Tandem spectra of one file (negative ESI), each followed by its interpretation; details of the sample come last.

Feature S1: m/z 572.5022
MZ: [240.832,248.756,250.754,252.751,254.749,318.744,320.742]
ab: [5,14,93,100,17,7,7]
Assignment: Reads as inorganic or metal-containing ion. It comes off at 6.2 min.

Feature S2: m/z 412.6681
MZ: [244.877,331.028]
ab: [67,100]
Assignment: Reads as inorganic or metal-containing ion. A better scan would help confirm this. It comes off at 6.1 min.

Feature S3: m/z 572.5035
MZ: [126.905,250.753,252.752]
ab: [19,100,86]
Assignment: Reads as inorganic or metal-containing ion. It comes off at 6.1 min.

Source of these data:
Organism or sample type: Asparagopsis taxiformis
MS platform: Bruker timsTOF
Preparation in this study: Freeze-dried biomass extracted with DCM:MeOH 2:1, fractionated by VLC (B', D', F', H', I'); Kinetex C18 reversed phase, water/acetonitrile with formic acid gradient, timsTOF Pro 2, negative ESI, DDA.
Material: gametophyte thalli
Sample metadata: chromatography: Reversed phase; Phenomenex Kinetex C18 (50 x 2.1mm,1.7um); site: no
Data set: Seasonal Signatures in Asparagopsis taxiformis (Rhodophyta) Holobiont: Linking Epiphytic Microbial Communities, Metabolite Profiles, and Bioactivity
